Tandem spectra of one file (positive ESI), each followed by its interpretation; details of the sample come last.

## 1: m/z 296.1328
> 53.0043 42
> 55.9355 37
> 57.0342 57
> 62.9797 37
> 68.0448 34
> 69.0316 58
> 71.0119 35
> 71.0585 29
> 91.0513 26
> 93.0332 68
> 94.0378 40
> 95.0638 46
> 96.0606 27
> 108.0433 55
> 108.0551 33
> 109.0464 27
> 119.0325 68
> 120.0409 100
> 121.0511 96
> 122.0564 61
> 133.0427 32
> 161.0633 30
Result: [M+H]+ of C12H17N5O4; best candidate, uncertain: N6,N6-Dimethyladenosine, CN(C)c1ncnc2c1ncn2C1OC(CO)C(O)C1O. RT 47 s.
Ranked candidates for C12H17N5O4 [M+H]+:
- 0.58 N6,N6-Dimethyladenosine, CN(C)c1ncnc2c1ncn2C1OC(CO)C(O)C1O
- 0.04 N(6),2'-O-dimethyladenosine, CNc1ncnc2c1ncn2C1OC(CO)C(O)C1OC
- 0.38 not listed
Annotated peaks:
- 121.0511 C5H5N4+ loss of C7H13NO4
- 119.0325 C4H7O4+ loss of C8H11N5
- 108.0551 C5H6N3+ loss of C7H12N2O4
- 108.0433 C6H6NO+ loss of C6H12N4O3
- 93.0332 C6H5O+
- 91.0513 C2H7N2O2+
- 71.0585 C3H7N2+
- 71.0119 C3H3O2+
- 57.0342 C3H5O+

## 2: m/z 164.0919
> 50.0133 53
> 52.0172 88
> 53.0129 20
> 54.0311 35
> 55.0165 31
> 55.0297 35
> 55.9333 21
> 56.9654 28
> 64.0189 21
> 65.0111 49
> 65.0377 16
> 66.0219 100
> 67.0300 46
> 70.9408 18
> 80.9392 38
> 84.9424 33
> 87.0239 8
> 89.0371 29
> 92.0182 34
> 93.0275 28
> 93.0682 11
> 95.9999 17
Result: Likely formula C7H9N5 ([M+H]+, ion C7H10N5+). RT 48 s.
Ranked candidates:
- 0.22 6-dimethylaminopurine, CN(C)c1ncnc2nc[nH]c12 as [M+H]+
- 0.04 3,9-dimethyladenine, Cn1cnc2c(N)nc[n+](C)c21 as [M]+
- 0.74 not listed
Annotated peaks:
- 67.0300 C3H3N2+ loss of C4H7N3
- 64.0189 C4H2N+ loss of C3H8N4
- 55.0297 C2H3N2+ loss of C5H7N3
- 53.0129 C2HN2+ loss of C5H9N3
- 52.0172 C3H2N+ loss of C4H8N4

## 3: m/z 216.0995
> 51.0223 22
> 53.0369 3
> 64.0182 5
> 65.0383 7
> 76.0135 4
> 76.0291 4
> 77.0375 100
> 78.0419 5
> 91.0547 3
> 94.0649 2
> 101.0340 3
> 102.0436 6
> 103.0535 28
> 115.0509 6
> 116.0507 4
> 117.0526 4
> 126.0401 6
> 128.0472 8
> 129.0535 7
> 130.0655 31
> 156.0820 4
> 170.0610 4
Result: Likely formula C13H13NO2 ([M+H]+, ion C13H14NO2+). RT 48 s.
Annotated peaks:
- 130.0655 C9H8N+ loss of C4H6O2
- 103.0535 C8H7+ loss of C5H7NO2
- 77.0375 C6H5+ loss of C7H9NO2
- 65.0383 C5H5+ loss of C8H9NO2
- 64.0182 C4H2N+ loss of C9H12O2
- 51.0223 C4H3+ loss of C9H11NO2

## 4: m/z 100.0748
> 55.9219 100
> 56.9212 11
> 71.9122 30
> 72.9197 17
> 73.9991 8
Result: Best ion formula, uncertain: C5H10NO+. Some main peaks are unassigned, so the spectrum may be mixed. RT 51 s.

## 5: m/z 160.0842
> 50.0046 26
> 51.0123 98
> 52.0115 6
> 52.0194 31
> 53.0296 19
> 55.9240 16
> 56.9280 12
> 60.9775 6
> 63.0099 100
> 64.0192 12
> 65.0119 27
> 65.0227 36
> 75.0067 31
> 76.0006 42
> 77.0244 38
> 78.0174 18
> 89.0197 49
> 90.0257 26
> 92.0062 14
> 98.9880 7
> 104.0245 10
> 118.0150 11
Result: Fragments with one fitting formula: 64.0192 C4H2N+, 52.0194 C3H2N+. Formula: undetermined. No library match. RT 51 s.

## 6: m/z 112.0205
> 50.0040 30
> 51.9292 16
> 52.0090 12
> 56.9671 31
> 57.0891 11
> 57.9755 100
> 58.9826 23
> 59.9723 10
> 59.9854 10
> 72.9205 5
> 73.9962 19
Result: Likely inorganic or metal-containing ion. A better scan would help confirm this. RT 53 s.

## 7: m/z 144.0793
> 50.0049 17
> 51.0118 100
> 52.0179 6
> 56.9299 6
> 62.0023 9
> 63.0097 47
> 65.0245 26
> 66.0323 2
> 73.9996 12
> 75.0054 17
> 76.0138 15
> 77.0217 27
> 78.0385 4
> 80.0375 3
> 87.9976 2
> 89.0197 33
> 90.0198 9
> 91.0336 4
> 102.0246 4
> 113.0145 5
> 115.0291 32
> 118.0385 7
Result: The ion is C10H10N+. A better scan would help confirm this. RT 53 s.
Annotated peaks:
- 62.0023 C4N+ loss of C6H10

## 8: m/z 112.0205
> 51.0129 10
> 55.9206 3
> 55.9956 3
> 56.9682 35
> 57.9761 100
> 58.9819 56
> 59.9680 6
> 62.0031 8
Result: Likely inorganic or metal-containing ion. A better scan would help confirm this. RT 53 s.

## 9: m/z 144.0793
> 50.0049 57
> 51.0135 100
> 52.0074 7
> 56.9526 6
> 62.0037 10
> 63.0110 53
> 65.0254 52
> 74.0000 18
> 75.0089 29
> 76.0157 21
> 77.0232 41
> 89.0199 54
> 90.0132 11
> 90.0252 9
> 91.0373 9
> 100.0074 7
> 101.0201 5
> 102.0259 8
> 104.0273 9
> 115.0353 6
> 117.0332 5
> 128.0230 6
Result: The ion is C10H10N+. A better scan would help confirm this. Some main peaks are unassigned, so the spectrum may be mixed. RT 53 s.

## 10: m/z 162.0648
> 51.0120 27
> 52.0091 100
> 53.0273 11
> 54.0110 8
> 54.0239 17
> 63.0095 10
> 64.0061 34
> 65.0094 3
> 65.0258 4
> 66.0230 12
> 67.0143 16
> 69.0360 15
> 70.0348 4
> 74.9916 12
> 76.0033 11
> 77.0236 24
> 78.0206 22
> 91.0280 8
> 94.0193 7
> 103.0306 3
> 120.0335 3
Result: The ion is C8H8N3O+. A better scan would help confirm this. Some main peaks are unassigned, so the spectrum may be mixed. RT 53 s.

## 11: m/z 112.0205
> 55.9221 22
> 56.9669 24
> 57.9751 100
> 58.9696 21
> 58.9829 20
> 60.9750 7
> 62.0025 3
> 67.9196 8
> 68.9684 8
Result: Likely inorganic or metal-containing ion. A better scan would help confirm this. RT 54 s.

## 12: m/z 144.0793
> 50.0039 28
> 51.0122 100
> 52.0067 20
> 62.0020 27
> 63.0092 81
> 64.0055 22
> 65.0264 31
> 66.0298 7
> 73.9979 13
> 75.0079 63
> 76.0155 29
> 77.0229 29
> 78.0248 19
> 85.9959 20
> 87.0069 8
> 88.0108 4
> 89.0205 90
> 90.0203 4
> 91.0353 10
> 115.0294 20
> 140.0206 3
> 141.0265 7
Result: The ion is C10H10N+. A better scan would help confirm this. Some main peaks are unassigned, so the spectrum may be mixed. RT 54 s.

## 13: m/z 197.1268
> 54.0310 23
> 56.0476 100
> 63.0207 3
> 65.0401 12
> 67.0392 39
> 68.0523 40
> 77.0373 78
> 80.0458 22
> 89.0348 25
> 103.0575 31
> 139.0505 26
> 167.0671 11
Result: Best ion formula, uncertain: C10H17N2O2+. Some main peaks are unassigned, so the spectrum may be mixed. RT 54 s.

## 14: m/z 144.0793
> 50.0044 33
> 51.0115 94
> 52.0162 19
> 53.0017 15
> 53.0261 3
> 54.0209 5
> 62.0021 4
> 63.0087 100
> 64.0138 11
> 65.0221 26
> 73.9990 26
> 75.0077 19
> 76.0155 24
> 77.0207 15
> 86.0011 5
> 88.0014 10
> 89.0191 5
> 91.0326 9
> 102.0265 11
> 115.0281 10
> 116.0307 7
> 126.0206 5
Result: The ion is C10H10N+. A better scan would help confirm this. Some main peaks are unassigned, so the spectrum may be mixed. RT 55 s.

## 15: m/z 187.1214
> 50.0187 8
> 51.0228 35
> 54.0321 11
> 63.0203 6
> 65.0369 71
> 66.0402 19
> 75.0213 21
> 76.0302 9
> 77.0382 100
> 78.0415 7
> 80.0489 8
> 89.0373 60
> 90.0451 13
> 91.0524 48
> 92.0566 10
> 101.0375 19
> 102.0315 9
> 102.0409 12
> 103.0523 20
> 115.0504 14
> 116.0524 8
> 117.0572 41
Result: Best ion formula, uncertain: C12H15N2+. RT 57 s.
Annotated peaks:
- 103.0523 C8H7+ loss of C4H8N2
- 101.0375 C8H5+ loss of C4H10N2
- 91.0524 C7H7+ loss of C5H8N2
- 89.0373 C7H5+ loss of C5H10N2
- 80.0489 C5H6N+ loss of C7H9N
- 77.0382 C6H5+ loss of C6H10N2
- 65.0369 C5H5+ loss of C7H10N2
- 54.0321 C3H4N+ loss of C9H11N
- 51.0228 C4H3+ loss of C8H12N2

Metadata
Organism or sample type: Antarctic bacteria
Mass spectrometer: Agilent QTOF
Title: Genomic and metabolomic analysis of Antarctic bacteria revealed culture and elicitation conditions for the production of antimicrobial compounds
